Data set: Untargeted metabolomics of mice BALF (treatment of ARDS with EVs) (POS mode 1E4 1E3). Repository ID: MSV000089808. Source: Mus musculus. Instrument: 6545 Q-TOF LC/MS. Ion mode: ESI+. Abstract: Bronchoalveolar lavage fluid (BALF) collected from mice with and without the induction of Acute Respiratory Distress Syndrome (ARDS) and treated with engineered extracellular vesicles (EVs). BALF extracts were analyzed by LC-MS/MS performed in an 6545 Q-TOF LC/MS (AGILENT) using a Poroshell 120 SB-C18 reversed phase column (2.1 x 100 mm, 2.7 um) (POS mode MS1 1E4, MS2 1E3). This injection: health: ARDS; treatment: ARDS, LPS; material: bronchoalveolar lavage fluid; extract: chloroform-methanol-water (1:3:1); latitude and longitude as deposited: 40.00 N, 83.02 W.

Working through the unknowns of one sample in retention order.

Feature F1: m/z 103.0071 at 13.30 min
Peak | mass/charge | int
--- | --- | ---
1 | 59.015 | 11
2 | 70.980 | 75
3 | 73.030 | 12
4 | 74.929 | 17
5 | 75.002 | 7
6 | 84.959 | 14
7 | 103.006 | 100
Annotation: Likely inorganic or metal-containing ion. Estimated probability 0.80.

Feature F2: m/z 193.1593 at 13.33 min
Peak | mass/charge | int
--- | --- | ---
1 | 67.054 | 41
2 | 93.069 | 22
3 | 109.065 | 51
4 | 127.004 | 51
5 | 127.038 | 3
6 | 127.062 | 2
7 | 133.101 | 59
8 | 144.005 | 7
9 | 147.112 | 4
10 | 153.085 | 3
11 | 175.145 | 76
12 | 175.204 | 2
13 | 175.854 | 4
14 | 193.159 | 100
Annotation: Main product ions: 133.101 C10H13+, 109.065 C7H9O+, 67.054 C5H7+. Best ion formula, uncertain: C13H21O+. Estimated probability 0.89.
Ranked candidates for C13H20O [M+H]+: Edulan II, CC1CC=C2C(C)(C)CC=CC2(C)O1 (16%); 10-methyltetracyclo[6.2.1.13,6.02,7]dodecan-4-ol, CC1CC2CC1C1C3CC(CC3O)C21 (12%); 9-methyltetracyclo[6.2.1.13,6.02,7]dodecan-4-ol, CC1CC2CC1C1C3CC(O)C(C3)C21 (8%); not listed (64%)

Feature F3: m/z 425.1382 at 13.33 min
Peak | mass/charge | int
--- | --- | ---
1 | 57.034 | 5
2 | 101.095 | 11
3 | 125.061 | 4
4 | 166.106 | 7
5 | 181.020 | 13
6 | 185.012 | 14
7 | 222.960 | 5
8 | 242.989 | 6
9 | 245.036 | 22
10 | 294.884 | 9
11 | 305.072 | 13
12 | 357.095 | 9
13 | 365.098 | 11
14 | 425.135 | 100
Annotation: Best ion formula, uncertain: C22H26KO6+. This ion alone may not settle the call.
